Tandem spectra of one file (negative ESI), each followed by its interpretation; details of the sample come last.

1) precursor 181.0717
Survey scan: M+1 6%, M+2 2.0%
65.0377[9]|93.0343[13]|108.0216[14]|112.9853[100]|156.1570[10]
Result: Best ion formula, uncertain: C6H13O6-. Some main peaks are unassigned, so the spectrum may be mixed. Elutes at 674 s. CE 35.

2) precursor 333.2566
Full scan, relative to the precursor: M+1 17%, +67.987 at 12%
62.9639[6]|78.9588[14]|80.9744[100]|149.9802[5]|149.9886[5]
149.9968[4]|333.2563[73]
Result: Best ion formula, uncertain: C18H38O3P-. Possibly formed in the source. Confidence 0.72. Elutes at 674 s. CE 35.
Assigned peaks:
- 78.9588: O3P-
- 80.9744: H2O3P-
- 333.2563: precursor

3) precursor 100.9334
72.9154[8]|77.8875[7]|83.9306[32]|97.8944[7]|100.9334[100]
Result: Likely inorganic or metal-containing ion. Confidence 0.65. Elutes at 675 s. CE 35.

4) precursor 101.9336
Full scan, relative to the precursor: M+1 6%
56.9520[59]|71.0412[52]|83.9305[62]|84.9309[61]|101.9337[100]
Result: Likely inorganic or metal-containing ion. Confidence 0.65. Elutes at 676 s. CE 35.

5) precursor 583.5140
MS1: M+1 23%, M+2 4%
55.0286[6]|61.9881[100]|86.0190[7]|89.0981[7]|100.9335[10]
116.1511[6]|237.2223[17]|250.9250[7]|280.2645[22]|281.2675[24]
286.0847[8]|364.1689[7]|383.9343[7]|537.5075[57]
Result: Composition C35H68NO5-; not identified further. What was isolated is the M+1 isotope of that ion. Confidence 0.92. Elutes at 676 s. CE 35.

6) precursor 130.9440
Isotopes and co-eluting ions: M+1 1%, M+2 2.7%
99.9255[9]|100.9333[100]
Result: Likely inorganic or metal-containing ion. Confidence 0.80. Elutes at 677 s. CE 35.

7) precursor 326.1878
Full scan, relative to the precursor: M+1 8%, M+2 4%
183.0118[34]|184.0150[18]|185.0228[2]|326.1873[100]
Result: [M-H]- of C18H30O3S; a weak lead is 4-dodecan-6-ylbenzenesulfonic acid, CCCCCCC(CCCCC)c1ccc(S(=O)(=O)O)cc1 or something close to it. What was isolated is the M+1 isotope of that ion. Confidence 0.51. Elutes at 677 s. CE 35.

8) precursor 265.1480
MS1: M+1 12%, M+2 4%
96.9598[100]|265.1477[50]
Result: C12H25O4S-; most likely C12H26O4S as [M-H]-. No structure assigned. Likely class: Organic sulfuric acids and derivatives. Confidence 0.82. Elutes at 677 s. CE 35.
Candidates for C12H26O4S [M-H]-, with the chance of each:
- Dodecyl sulfate, CCCCCCCCCCCCOS(=O)(=O)O 0.30
- dodecan-6-yl hydrogen sulfate, CCCCCCC(CCCCC)OS(=O)(=O)O 0.06
- dodecan-5-yl hydrogen sulfate, CCCCCCCC(CCCC)OS(=O)(=O)O 0.06
- 2-methylundecyl hydrogen sulfate, CCCCCCCCCC(C)COS(=O)(=O)O 0.05
- 7-methylundecyl hydrogen sulfate, CCCCC(C)CCCCCCOS(=O)(=O)O 0.05
- none of these 0.48
Assigned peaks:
- 96.9598: HO4S- loss of C12H24
- 265.1477: precursor

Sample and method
Source: Homo sapiens
Instrument: Thermo Fusion Tribrid Orbitrap
Preparation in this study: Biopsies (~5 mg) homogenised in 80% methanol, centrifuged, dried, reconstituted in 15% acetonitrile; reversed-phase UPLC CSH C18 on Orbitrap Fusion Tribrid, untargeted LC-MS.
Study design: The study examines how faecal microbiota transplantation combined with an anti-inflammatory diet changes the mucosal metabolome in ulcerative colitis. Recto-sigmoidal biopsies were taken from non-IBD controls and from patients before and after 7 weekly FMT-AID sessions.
Material: colon biopsy
Clinical group: ulcerative colitis
Treatment: before FMT-AID
Sample: factor: Pre-FMT
Title: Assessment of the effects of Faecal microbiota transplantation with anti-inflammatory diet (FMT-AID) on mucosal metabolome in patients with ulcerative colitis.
